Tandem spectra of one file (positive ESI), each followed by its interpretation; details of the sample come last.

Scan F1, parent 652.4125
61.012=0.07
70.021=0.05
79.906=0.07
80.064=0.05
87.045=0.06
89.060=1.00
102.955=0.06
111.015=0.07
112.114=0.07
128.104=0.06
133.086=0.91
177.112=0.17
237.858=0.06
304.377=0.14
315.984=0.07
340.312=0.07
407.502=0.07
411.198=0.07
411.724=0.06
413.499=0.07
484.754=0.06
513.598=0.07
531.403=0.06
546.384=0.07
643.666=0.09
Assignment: Likely HO-PEG14-OH, OCCOCCOCCOCCOCCOCCOCCOCCOCCOCCOCCOCCOCCOCCO (C28H58O15, [M+NH4]+). Likely class: Organooxygen compounds. This scan alone may not settle the call. RT 9.6 min.
Chance of each structure for C28H58O15 [M+NH4]+: HO-PEG14-OH, OCCOCCOCCOCCOCCOCCOCCOCCOCCOCCOCCOCCOCCOCCO (0.79); other (0.21)

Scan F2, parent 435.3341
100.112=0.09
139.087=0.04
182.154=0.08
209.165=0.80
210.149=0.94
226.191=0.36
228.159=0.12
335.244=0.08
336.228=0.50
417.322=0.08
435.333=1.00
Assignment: Ion formula probably C24H43N4O3+. This scan alone may not settle the call. RT 9.6 min.

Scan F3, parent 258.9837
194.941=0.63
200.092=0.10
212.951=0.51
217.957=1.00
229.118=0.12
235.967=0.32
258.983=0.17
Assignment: Reads as inorganic or metal-containing ion. RT 9.6 min.

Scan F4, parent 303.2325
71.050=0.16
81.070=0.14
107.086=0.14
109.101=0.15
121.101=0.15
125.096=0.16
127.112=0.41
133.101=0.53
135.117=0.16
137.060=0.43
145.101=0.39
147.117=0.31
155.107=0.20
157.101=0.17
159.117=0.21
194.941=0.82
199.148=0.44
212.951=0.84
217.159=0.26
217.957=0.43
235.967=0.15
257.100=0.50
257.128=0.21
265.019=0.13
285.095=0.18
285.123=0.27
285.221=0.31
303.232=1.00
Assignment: Losses from the precursor: H2O to 285.221. The ion is C20H31O2+. RT 9.6 min.

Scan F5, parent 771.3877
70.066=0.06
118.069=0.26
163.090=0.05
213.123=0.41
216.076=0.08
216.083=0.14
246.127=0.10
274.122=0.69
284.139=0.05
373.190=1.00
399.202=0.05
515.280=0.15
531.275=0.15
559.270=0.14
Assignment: Ion C37H55N8O8S+, likely [M+H]+ of C37H54N8O8S; structure open. RT 9.6 min.
Chance of each structure for C37H54N8O8S [M+H]+: CNC(CCSC)C(=O)NC(CCC(N)=O)C(=O)NC(C(=O)NC(Cc1c[nH]c2ccccc12)C(=O)N1CCCC1C(=O)N1CCCC1C(=O)O)C(C)C (in silico) (0.11); other (0.89)

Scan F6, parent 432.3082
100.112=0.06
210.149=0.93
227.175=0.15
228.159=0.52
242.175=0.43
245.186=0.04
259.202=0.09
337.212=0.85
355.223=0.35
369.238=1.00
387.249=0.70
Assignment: Ion formula probably C21H42N3O6+. RT 9.7 min.

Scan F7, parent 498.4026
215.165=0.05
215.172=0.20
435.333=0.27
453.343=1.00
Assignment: Losses from the precursor: C2H7N to 453.343. RT 9.7 min.

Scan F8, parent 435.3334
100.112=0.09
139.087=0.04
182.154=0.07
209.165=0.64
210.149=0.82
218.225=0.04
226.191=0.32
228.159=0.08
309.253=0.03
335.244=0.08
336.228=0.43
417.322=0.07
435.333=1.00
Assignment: Ion C24H43N4O3+, likely [M+H]+ of C24H42N4O3; structure open. RT 9.7 min.

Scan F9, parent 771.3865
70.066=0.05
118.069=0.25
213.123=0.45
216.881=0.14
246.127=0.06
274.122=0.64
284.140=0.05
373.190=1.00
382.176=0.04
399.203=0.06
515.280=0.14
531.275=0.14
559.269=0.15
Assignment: Ion C37H55N8O8S+, likely [M+H]+ of C37H54N8O8S; structure open. RT 9.8 min.
Chance of each structure for C37H54N8O8S [M+H]+: CNC(CCSC)C(=O)NC(CCC(N)=O)C(=O)NC(C(=O)NC(Cc1c[nH]c2ccccc12)C(=O)N1CCCC1C(=O)N1CCCC1C(=O)O)C(C)C (in silico) (0.11); other (0.89)

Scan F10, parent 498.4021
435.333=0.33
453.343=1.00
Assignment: Losses from the precursor: C2H7N to 453.343. RT 9.9 min.

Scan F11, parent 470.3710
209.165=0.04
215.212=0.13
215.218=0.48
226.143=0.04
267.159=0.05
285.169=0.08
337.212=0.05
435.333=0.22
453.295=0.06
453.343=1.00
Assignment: Losses from the precursor: NH3 to 453.343, H2O + NH3 to 435.333. RT 9.9 min.

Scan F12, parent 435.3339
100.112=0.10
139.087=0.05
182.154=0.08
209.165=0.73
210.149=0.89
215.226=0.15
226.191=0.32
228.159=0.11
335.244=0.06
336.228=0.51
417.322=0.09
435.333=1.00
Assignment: Losses from the precursor: H2O to 417.322. Ion C24H43N4O3+, likely [M+H]+ of C24H42N4O3; structure open. RT 9.9 min.

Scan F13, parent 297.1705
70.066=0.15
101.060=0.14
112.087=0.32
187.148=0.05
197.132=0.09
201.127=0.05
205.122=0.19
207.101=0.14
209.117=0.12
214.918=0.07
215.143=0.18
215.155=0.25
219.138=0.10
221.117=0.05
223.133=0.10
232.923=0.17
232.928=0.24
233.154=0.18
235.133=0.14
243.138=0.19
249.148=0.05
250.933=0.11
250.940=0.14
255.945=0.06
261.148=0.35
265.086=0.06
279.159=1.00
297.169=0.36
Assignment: Losses from the precursor: H2O to 279.159, 2 H2O to 261.148, 3 H2O to 243.138, CH2O2 + H2O to 233.154. Fragments with one fitting formula: 112.087 C5H10N3+, 101.060 C5H9O2+, 70.066 C4H8N+. RT 9.9 min.

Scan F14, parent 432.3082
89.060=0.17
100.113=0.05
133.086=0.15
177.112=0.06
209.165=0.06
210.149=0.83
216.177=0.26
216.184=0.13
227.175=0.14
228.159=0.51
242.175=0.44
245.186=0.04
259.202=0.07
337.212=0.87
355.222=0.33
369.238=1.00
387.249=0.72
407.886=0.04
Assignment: Ion formula probably C21H42N3O6+. RT 10.0 min.

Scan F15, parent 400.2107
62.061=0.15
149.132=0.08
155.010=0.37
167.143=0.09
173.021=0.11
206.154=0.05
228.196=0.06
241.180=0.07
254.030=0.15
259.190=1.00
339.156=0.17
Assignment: Losses from the precursor: C2H8NO4P to 259.190. Tentatively the lipid LPE 11:0;O (C16H34NO8P, [M+H]+). RT 10.0 min.

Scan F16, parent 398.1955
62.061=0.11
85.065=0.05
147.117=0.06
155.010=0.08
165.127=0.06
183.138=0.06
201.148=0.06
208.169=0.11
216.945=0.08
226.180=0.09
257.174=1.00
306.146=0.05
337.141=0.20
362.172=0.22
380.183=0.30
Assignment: Fragments with one fitting formula: 147.117 C11H15+, 62.061 C2H8NO+. Candidate ion formulas, none certain: C16H33NO8P+, score 0.19. RT 10.0 min.

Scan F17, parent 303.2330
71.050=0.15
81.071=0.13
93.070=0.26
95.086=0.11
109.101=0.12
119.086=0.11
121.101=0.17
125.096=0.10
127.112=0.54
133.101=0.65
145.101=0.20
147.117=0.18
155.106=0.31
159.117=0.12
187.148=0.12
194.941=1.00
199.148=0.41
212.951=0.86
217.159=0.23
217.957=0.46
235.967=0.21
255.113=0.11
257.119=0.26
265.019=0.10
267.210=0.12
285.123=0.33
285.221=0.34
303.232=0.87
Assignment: The ion is C20H31O2+. RT 10.0 min.

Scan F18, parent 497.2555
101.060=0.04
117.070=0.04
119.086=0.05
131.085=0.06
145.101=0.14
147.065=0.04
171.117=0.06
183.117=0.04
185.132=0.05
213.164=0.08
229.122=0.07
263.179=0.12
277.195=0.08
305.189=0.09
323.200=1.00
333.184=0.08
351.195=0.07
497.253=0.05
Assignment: Tentatively calactin, CC1CC(O)C2(O)OC3CC4(C=O)C(CCC5C4CCC4(C)C(C6=CC(=O)OC6)CCC54O)CC3OC2O1 or a related isomer (C29H40O9, [M+H-2H2O]+). RT 10.0 min.
Chance of each structure for C29H40O9 [M+H-2H2O]+: calactin, CC1CC(O)C2(O)OC3CC4(C=O)C(CCC5C4CCC4(C)C(C6=CC(=O)OC6)CCC54O)CC3OC2O1 (0.25); other (0.75)

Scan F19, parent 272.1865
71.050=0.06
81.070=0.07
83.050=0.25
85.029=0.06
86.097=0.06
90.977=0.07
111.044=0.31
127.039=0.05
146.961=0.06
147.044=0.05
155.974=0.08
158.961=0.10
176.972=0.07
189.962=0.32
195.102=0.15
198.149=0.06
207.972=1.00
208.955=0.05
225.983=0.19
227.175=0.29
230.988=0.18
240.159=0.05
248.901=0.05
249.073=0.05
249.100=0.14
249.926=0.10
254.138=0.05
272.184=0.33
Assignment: Fragments with one fitting formula: 111.044 C6H7O2+, 83.050 C5H7O+, 81.070 C6H9+. RT 10.1 min.

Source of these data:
Species: Euploea core
MS platform: Q Exactive
Study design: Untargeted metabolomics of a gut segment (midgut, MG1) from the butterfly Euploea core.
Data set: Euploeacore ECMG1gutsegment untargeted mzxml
Tags: euploea core
Repository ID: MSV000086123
